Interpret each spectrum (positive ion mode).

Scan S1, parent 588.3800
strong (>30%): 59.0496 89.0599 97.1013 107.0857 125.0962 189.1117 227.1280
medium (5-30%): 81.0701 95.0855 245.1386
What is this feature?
By mass alone: 107.0857 C8H11+, 97.1013 C7H13+, 95.0855 C7H11+, 89.0599 C4H9O2+, 81.0701 C6H9+, 59.0496 C3H7O+. Formula: undetermined. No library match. Observed at 239 s.

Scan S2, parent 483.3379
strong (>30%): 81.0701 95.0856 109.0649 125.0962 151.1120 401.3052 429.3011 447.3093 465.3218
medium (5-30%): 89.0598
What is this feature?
By mass alone: 95.0856 C7H11+, 89.0598 C4H9O2+, 81.0701 C6H9+. Formula: undetermined. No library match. Observed at 239 s.

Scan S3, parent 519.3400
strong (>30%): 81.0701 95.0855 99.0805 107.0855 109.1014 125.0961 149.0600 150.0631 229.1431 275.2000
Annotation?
By mass alone: 109.1014 C8H13+, 107.0855 C8H11+, 95.0855 C7H11+, 81.0701 C6H9+. Formula: undetermined. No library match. Observed at 239 s.

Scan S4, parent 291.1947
strong (>30%): 193.1226 [C12H17O2+ (C6H10O lost)]
medium (5-30%): 71.0859 [C5H11+] 194.1260 291.1935 [C18H27O3+ precursor]
weak (<5%): 81.0701 99.0806 123.0442
Which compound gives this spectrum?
Composition C18H27O3+; not identified further. This scan alone may not settle the call. (p = 0.97). Observed at 240 s.

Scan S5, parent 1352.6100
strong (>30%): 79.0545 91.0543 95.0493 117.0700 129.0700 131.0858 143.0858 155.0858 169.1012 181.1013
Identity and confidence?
By mass alone: 169.1012 C13H13+, 155.0858 C12H11+, 143.0858 C11H11+, 131.0858 C10H11+, 129.0700 C10H9+, 117.0700 C9H9+, 91.0543 C7H7+, 79.0545 C6H7+. Formula: undetermined. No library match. Observed at 240 s.

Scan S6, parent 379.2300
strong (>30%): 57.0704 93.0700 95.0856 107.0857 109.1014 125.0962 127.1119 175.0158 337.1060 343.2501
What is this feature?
By mass alone: 109.1014 C8H13+, 107.0857 C8H11+, 95.0856 C7H11+, 93.0700 C7H9+, 57.0704 C4H9+. Formula: undetermined. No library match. Observed at 240 s.

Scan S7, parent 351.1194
strong (>30%): 67.0546 [C5H7+] 69.0702 [C5H9+] 79.0545 [C6H7+] 81.0701 [C6H9+] 93.0700 [C7H9+] 95.0492 [C6H7O+] 107.0856 [C8H11+] 151.1120 [C10H15O+] 277.2160 351.1206 [C19H20NaO5+ precursor]
Annotation?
Ion C19H20NaO5+, likely [M+Na]+ of C19H20O5; structure open. This ion alone may not settle the call. (p = 0.79). Observed at 242 s.

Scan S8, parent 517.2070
strong (>30%): 149.0600 [C9H9O2+]
medium (5-30%): 93.0700 [C7H9+] 105.0336 [C7H5O+] 113.0599 [C6H9O2+] 125.0962 150.0633 193.0862 [C11H13O3+]
weak (<5%): 81.0702 [C6H9+] 275.2003 [C18H27O2+] 293.2105
What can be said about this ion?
Ion formula probably C27H33O10+. (p = 0.64). Observed at 242 s.
Structure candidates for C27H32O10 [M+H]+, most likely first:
  11% O=C(CCCC(=O)OCCOCCOC(=O)c1ccccc1)OCCOCCOC(=O)c1ccccc1 (in silico)
  89% not listed

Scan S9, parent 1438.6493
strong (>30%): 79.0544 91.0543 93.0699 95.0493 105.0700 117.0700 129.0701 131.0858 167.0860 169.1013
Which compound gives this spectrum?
By mass alone: 169.1013 C13H13+, 131.0858 C10H11+, 129.0701 C10H9+, 117.0700 C9H9+, 105.0700 C8H9+, 93.0699 C7H9+, 91.0543 C7H7+, 79.0544 C6H7+. Formula: undetermined. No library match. Observed at 242 s.

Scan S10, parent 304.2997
strong (>30%): 91.0543 [C7H7+] 304.2996 [C21H38N+ precursor]
medium (5-30%): 58.0657 [C3H8N+] 212.2377 [C14H30N+ (C7H8 lost)]
weak (<5%): 81.0701 92.0576 95.0855 107.0858 161.0549 213.2413
Best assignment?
Tentatively Benzododecinium, CCCCCCCCCCCC[N+](C)(C)Cc1ccccc1 or a related isomer (C21H38N, [M]+). Likely class: Benzene and substituted derivatives. (p = 0.53). Observed at 242 s.
Structure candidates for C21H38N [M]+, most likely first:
  53% Benzododecinium, CCCCCCCCCCCC[N+](C)(C)Cc1ccccc1
  47% not listed

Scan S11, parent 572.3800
strong (>30%): 57.0704 [C4H9+] 59.0497 [C3H7O+] 89.0598 [C4H9O2+] 109.1014 [C8H13+] 125.0963 127.1119 [C8H15O+] 133.0861 [C6H13O3+]
medium (5-30%): 87.0442 [C4H7O2+] 107.0856 [C8H11+] 123.0807
Annotation?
Ion formula probably C30H54NO9+. This ion alone may not settle the call. (p = 0.64). Observed at 243 s.

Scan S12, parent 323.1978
strong (>30%): 137.0000 [C3H6O4P+]
medium (5-30%): 155.0106 [C3H8O5P+] 211.0732 [C7H16O5P+] 267.1356 [C11H24O5P+ (C4H8 lost)]
weak (<5%): 109.0050 138.0033 193.0627 [C7H14O4P+] 323.1945
Best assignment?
Likely butyl 3-dibutoxyphosphorylpropanoate, CCCCOC(=O)CCP(=O)(OCCCC)OCCCC (C15H31O5P, [M+H]+). (p = 0.73). Observed at 243 s.
Structure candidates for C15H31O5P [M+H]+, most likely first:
  73% butyl 3-dibutoxyphosphorylpropanoate, CCCCOC(=O)CCP(=O)(OCCCC)OCCCC
  27% not listed

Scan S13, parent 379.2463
strong (>30%): 379.2459 [C22H35O5+ precursor]
medium (5-30%): 71.0859 [C5H11+] 73.0651 [C4H9O+] 81.0700 [C6H9+] 95.0856 [C7H11+] 99.0806 [C6H11O+] 105.0337 [C7H5O+] 109.1014 [C8H13+] 163.0753 [C10H11O2+] 337.1052
What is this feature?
Ion formula probably C22H35O5+. (p = 0.58). Observed at 243 s.
Structure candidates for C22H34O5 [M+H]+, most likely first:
  19% 1,9-dideoxyforskolin, C=CC1(C)CC(=O)C2C3(C)CCCC(C)(C)C3C(O)C(OC(C)=O)C2(C)O1
  4% CC(=O)OCC1=CC(=O)CC2C1(C)CCC(C)C2(C)CCC(C)CC(=O)O
  77% not listed

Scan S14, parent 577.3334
strong (>30%): 89.0598 [C4H9O2+] 95.0854 [C7H11+] 97.1012 [C7H13+] 125.0961 227.1279 [C12H19O4+] 245.1384 [C12H21O5+] 275.1256 [C14H20NaO4+] 577.3318 [C30H50NaO9+ precursor]
medium (5-30%): 107.0858 [C8H11+] 109.1012 [C8H13+]
Annotation?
Ion C30H50NaO9+, likely [M+Na]+ of C30H50O9; structure open. This scan alone may not settle the call. (p = 0.74). Observed at 243 s.

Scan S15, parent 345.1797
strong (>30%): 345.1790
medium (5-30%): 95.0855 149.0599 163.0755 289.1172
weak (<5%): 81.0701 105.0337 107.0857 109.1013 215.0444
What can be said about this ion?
Neutral losses: C4H8 to 289.1172. By mass alone: 109.1013 C8H13+, 107.0857 C8H11+, 95.0855 C7H11+, 81.0701 C6H9+. Ranked ion formulas (unconfirmed): C19H25N2O4+, score 0.19. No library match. Observed at 244 s.

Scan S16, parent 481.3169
strong (>30%): 481.3174 [C27H45O7+ precursor]
medium (5-30%): 71.0857 [C5H11+] 81.0701 [C6H9+] 89.0597 93.0701 [C7H9+] 95.0856 [C7H11+] 107.0853 [C8H11+] 109.1014 [C8H13+] 125.0964 137.0963 [C9H13O+]
What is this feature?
Ion formula probably C27H45O7+. This scan alone may not settle the call. (p = 0.88). Observed at 244 s.

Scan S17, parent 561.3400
strong (>30%): 89.0598 95.0856 [C7H11+] 125.0962 227.1281 [C12H19O4+] 245.1377 345.2048 561.3420 [C30H50NaO8+ precursor]
medium (5-30%): 97.1013 [C7H13+] 109.1013 [C8H13+] 189.1122 [C9H17O4+]
What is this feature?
Ion C30H50NaO8+, likely [M+Na]+ of C30H50O8; structure open. (p = 0.78). Observed at 244 s.

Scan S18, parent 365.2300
strong (>30%): 365.2298 [C21H33O5+ precursor]
medium (5-30%): 71.0859 [C5H11+] 81.0703 [C6H9+] 93.0701 [C7H9+] 95.0856 [C7H11+] 99.0805 [C6H11O+] 107.0860 [C8H11+] 109.1013 [C8H13+] 343.1562 347.2587
Best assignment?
Composition C21H33O5+; not identified further. This scan alone may not settle the call. (p = 0.95). Observed at 245 s.

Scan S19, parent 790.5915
strong (>30%): 59.0497 [C3H7O+] 117.0912 [C6H13O2+]
medium (5-30%): 57.0340 [C3H5O+] 115.0755 [C6H11O2+] 175.1331 [C9H19O3+]
weak (<5%): 60.0530 99.0806 101.0962 233.1751 447.3470
Best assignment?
Likely CC(O)COC(C)COC(C)COC(C)COC(C)COC(C)COC(C)COC(C)COC(C)COC(C)COC(C)COC(C)COC(C)CO (C39H80O14, [M+NH4]+). Likely class: Organooxygen compounds. (p = 0.77). Observed at 245 s.
Structure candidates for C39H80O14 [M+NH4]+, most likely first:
  77% CC(O)COC(C)COC(C)COC(C)COC(C)COC(C)COC(C)COC(C)COC(C)COC(C)COC(C)COC(C)COC(C)CO
  23% not listed

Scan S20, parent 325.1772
strong (>30%): 138.9792 [C2H4O5P+] 156.9900 [C2H6O6P+] 213.0526 [C6H14O6P+]
medium (5-30%): 57.0704 [C4H9+] 81.0701 [C6H9+] 95.0856 [C7H11+] 98.9843 [H4O4P+]
weak (<5%): 109.1014 [C8H13+] 143.1070 [C8H15O2+] 149.0599 [C9H9O2+]
What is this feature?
Ion C14H30O6P+, likely [M+H]+ of C14H29O6P; structure open. (p = 0.87). Observed at 246 s.

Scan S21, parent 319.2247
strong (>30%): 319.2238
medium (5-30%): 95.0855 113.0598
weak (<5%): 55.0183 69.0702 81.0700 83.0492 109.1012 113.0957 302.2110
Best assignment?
Ranked ion formulas (unconfirmed): C20H31O3+, score 0.78; C18H32NaO3+, score 0.10; C15H31N2O5+, score 0.10. Assuming C20H31O3+: peaks explained: 113.0957 C7H13O+, 113.0598 C6H9O2+, 109.1012 C8H13+, 95.0855 C7H11+, 83.0492 C5H7O+, 81.0700 C6H9+, 69.0702 C5H9+, 55.0183 C3H3O+. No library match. Observed at 246 s.

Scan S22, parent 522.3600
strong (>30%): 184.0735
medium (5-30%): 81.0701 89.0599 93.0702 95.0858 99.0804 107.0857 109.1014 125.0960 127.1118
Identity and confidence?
By mass alone: 109.1014 C8H13+, 107.0857 C8H11+, 95.0858 C7H11+, 93.0702 C7H9+, 89.0599 C4H9O2+, 81.0701 C6H9+. Ranked ion formulas (unconfirmed): C30H52NO4S+, score 0.34; C33H48NO4+, score 0.09. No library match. Observed at 246 s.

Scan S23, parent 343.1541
strong (>30%): 105.0336 [C7H5O+] 163.0755 [C10H11O2+]
medium (5-30%): 106.0368 164.0789
Annotation?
[M+H]+ of C20H22O5; best candidate, uncertain: Di(propylene glycol) dibenzoate, CC(COCC(C)OC(=O)c1ccccc1)OC(=O)c1ccccc1. (p = 0.61). Observed at 246 s.
Structure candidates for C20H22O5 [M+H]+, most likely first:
  61% Di(propylene glycol) dibenzoate, CC(COCC(C)OC(=O)c1ccccc1)OC(=O)c1ccccc1
  11% 2-(2-benzoyloxypropoxy)propyl benzoate, CC(COC(=O)c1ccccc1)OCC(C)OC(=O)c1ccccc1
  10% 3-(3-benzoyloxypropoxy)propyl benzoate, O=C(OCCCOCCCOC(=O)c1ccccc1)c1ccccc1
  9% 2-(1-benzoyloxypropan-2-yloxy)propyl benzoate, CC(COC(=O)c1ccccc1)OC(C)COC(=O)c1ccccc1
  9% not listed

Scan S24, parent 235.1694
strong (>30%): 235.1694 [C15H23O2+ precursor]
medium (5-30%): 57.0704 [C4H9+ from *C(C)(C)C] 179.1068 [C11H15O2+ from *c1cc(C=O)cc(C(C)(C)C)c1O]
weak (<5%): 71.0858 [C5H11+] 81.0700 [C6H9+] 95.0856 [C7H11+] 99.0807 [C6H11O+] 133.1015 [C10H13+] 180.1103 217.1953
Annotation?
Likely 3,5-Ditert-butyl-4-hydroxybenzaldehyde, CC(C)(C)c1cc(C=O)cc(C(C)(C)C)c1O (C15H22O2, [M+H]+). (p = 0.84). Observed at 246 s.
Structure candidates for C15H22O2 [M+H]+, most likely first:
  84% 3,5-Ditert-butyl-4-hydroxybenzaldehyde, CC(C)(C)c1cc(C=O)cc(C(C)(C)C)c1O
  6% 3,5-Di-tert-butylsalicylaldehyde, CC(C)(C)c1cc(C=O)c(O)c(C(C)(C)C)c1
  10% not listed

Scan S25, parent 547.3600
strong (>30%): 89.0599 125.0961 201.1489 [C11H21O3+] 227.1283 [C12H19O4+] 547.3643 [C30H52NaO7+ precursor]
medium (5-30%): 57.0704 [C4H9+] 83.0858 [C6H11+] 109.1012 [C8H13+] 133.0861 355.2487 [C20H35O5+]
Identity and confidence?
Ion C30H52NaO7+, likely [M+Na]+ of C30H52O7; structure open. This scan alone may not settle the call. (p = 0.72). Observed at 247 s.
Structure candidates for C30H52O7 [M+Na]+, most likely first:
  4% CC(CO)C1CCC(C)(C2CCC(C)(C3CCC(C4(C)CCC(C5(C)CCC(C(C)(C)O)O5)O4)O3)O2)O1
  3% CC(C)(O)C=CCC(C)(O)C1CCC(C)(C2CCC(C3(C)CCC(C(C)(O)CC=CC(C)(C)O)O3)O2)O1
  3% CC(C)(O)C1CCC(C)(C2CCC(C)(C3CCC(C4(C)CCC(C5(C)CCC(C(C)(C)O)O5)O4)O3)O2)O1
  90% not listed

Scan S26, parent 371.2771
strong (>30%): 105.0336 [C7H5O+] 163.0756 [C10H11O2+]
medium (5-30%): 57.0704 [C4H9+] 67.0546 [C5H7+] 81.0701 [C6H9+] 95.0856 [C7H11+] 109.1013 [C8H13+] 169.1225 [C10H17O2+] 279.2316 [C18H31O2+ (C3H8O3 lost)] 353.2696 [C21H37O4+ (H2O lost)]
Identity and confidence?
Ion C21H39O5+, likely [M+H]+ of C21H38O5; structure open. (p = 0.79). Observed at 247 s.

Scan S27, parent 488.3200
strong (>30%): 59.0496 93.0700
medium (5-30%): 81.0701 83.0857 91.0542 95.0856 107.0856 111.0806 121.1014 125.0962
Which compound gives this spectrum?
By mass alone: 121.1014 C9H13+, 107.0856 C8H11+, 95.0856 C7H11+, 93.0700 C7H9+, 91.0542 C7H7+, 83.0857 C6H11+, 81.0701 C6H9+, 59.0496 C3H7O+. Ranked ion formulas (unconfirmed): C25H46NO8+, score 0.34. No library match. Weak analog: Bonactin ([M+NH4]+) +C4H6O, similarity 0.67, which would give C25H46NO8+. Observed at 248 s.

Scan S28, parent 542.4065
strong (>30%): 89.0598 95.0857 [C7H11+] 107.0856 [C8H11+] 109.1013 [C8H13+] 125.0962 127.1119 [C8H15O+] 133.0861 163.1118 [C11H15O+] 165.1278 [C11H17O+] 193.1590 [C13H21O+]
Identity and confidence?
Ion C30H56NO7+, likely [M+NH4]+ of C30H52O7; structure open. This scan alone may not settle the call. (p = 0.81). Observed at 248 s.
Structure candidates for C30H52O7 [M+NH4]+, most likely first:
  23% Pseudodehydrothyrsiferol, C=C(CCC(O)C1(C)CCC(C(C)(C)O)O1)C1CCC2OC(C3(C)CCC(C(C)(C)O)O3)CCC2(C)O1
  5% CC(CO)C1CCC(C)(C2CCC(C)(C3CCC(C4(C)CCC(C5(C)CCC(C(C)(C)O)O5)O4)O3)O2)O1
  72% not listed

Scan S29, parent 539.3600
strong (>30%): 57.0705 [C4H9+] 89.0598 93.0700 [C7H9+] 107.0855 [C8H11+] 109.1013 [C8H13+] 125.0963 127.1120 [C8H15O+] 133.0859 143.1071 [C8H15O2+] 193.1229 [C12H17O2+]
Which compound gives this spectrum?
Ion formula probably C30H51O8+. This scan alone may not settle the call. (p = 0.83). Observed at 248 s.

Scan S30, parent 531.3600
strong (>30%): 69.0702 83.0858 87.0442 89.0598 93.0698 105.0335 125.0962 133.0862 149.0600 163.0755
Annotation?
By mass alone: 93.0698 C7H9+, 89.0598 C4H9O2+, 87.0442 C4H7O2+, 83.0858 C6H11+, 69.0702 C5H9+. Formula: undetermined. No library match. Observed at 248 s.

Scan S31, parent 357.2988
strong (>30%): 95.0856 [C7H11+] 105.0336 [C7H5O+] 163.0756 241.1437
medium (5-30%): 71.0859 [C5H11+] 81.0702 [C6H9+] 93.0700 [C7H9+] 109.1013 [C8H13+] 121.1013 [C9H13+] 135.1169 [C10H15+]
Which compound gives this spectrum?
Ion C21H41O4+, likely [M+H]+ of C21H40O4; structure open. (p = 0.88). Observed at 249 s.

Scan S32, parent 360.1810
strong (>30%): 105.0336 [C7H5O+] 163.0756 [C10H11O2+]
medium (5-30%): 164.0789
weak (<5%): 106.0370
What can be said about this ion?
[M+NH4]+ of C20H22O5; best candidate, uncertain: Di(propylene glycol) dibenzoate, CC(COCC(C)OC(=O)c1ccccc1)OC(=O)c1ccccc1. (p = 0.63). Observed at 249 s.
Structure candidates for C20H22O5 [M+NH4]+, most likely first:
  63% Di(propylene glycol) dibenzoate, CC(COCC(C)OC(=O)c1ccccc1)OC(=O)c1ccccc1
  14% 2-(2-benzoyloxypropoxy)propyl benzoate, CC(COC(=O)c1ccccc1)OCC(C)OC(=O)c1ccccc1
  6% 2-(1-benzoyloxypropan-2-yloxy)propyl benzoate, CC(COC(=O)c1ccccc1)OC(C)COC(=O)c1ccccc1
  4% 3-(3-benzoyloxypropoxy)propyl benzoate, O=C(OCCCOCCCOC(=O)c1ccccc1)c1ccccc1
  13% not listed

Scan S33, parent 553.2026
strong (>30%): 149.0600 [C9H9O2+] 553.2048 [C28H34NaO10+ precursor]
medium (5-30%): 87.0442 [C4H7O2+] 89.0597 [C4H9O2+] 105.0336 [C7H5O+] 125.0963 150.0634 193.0861 [C11H13O3+] 333.0949
weak (<5%): 109.1014 [C8H13+]
Annotation?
Ion formula probably C28H34NaO10+. This scan alone may not settle the call. (p = 0.70). Observed at 249 s.

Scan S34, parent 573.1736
strong (>30%): 573.1739 [C30H30NaO10+ precursor]
medium (5-30%): 233.0785 [C11H14NaO4+]
weak (<5%): 59.0497 [C3H7O+] 71.0859 [C5H11+] 89.0598 [C4H9O2+] 105.0338 [C7H5O+] 149.0597 [C9H9O2+] 227.1283 [C12H19O4+] 381.0956 451.1366
Identity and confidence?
Ion C30H30NaO10+, likely [M+Na]+ of C30H30O10; structure open. (p = 0.77). Observed at 250 s.
Structure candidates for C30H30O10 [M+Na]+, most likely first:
  22% O=C(OCCOCCOC(=O)c1ccccc1C(=O)OCCOCCOC(=O)c1ccccc1)c1ccccc1 (in silico)
  78% not listed

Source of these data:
Source: Homo sapiens
Mass spectrometer: Q Exactive
Method: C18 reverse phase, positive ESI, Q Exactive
Time: day 7
Extract: ethanol-water (9:1)
Material: oral cavity swab
Repository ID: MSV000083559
